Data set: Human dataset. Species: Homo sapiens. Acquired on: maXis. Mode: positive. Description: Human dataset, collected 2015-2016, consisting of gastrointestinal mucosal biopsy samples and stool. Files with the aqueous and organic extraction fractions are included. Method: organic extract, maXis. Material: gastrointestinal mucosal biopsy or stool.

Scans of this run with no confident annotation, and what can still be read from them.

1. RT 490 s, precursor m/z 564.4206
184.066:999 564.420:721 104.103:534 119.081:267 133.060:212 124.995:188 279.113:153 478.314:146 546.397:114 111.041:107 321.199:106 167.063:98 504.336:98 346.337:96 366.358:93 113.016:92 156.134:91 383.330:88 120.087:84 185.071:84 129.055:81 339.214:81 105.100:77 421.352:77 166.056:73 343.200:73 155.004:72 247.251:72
Small ions: 129.055 C6H9O3+, 119.081 C4H11N2O2+. Formula: undetermined. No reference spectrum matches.

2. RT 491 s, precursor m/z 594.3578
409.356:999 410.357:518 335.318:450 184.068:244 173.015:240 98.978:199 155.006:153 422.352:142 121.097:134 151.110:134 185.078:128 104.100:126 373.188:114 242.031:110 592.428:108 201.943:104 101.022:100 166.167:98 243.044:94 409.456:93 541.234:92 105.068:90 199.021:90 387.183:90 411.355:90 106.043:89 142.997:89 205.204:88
Small ions: 142.997 C5H3O5+, 101.022 C4H5O3+. Formula: undetermined. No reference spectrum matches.

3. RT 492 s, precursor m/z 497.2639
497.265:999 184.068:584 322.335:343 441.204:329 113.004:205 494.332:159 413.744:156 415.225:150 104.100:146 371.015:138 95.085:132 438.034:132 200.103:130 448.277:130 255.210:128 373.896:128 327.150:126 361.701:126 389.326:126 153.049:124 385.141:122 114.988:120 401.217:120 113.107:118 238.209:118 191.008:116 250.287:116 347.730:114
Small ions: 113.107 C6H13N2+, 95.085 C7H11+. Formula: undetermined. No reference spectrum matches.

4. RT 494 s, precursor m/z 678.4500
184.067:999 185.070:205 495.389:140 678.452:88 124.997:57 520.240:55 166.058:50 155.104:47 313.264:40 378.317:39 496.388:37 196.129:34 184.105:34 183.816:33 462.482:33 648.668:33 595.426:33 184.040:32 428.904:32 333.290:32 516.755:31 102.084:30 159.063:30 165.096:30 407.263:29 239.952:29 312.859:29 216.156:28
Ion formula probably C38H65NO7P+. A better scan would help confirm this. Some main peaks are unassigned, so the spectrum may be mixed.

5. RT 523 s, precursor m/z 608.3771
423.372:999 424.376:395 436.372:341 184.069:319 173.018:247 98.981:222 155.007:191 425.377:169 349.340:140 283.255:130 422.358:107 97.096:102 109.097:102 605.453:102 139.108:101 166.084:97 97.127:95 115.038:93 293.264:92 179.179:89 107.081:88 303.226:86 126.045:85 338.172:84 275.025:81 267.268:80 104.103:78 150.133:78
Small ions: 115.038 C5H7O3+, 107.081 C3H11N2O2+. Formula: undetermined. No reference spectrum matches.

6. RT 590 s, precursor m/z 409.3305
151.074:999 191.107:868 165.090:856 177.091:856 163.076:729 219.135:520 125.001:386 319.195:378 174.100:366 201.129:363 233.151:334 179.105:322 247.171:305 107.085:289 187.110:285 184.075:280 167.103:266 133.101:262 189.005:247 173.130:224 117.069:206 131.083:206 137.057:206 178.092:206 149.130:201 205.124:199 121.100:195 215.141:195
Small ions: 133.101 C10H13+, 117.069 C9H9+, 107.085 C8H11+. Formula: undetermined. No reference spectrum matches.

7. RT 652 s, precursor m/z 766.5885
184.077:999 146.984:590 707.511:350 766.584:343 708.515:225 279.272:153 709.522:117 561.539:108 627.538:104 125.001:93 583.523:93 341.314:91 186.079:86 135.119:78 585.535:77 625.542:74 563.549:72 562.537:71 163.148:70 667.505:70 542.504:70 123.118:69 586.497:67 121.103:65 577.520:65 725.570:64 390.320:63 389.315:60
Mass differences fit C3H9N to 707.511. Small ions: 163.148 C12H19+. Formula: undetermined. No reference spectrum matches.

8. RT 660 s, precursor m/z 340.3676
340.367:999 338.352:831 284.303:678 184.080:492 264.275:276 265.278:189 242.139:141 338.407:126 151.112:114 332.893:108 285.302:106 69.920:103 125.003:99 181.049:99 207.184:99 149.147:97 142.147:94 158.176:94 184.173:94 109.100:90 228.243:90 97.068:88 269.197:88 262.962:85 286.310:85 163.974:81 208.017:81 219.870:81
Ion formula probably C21H46N3+.
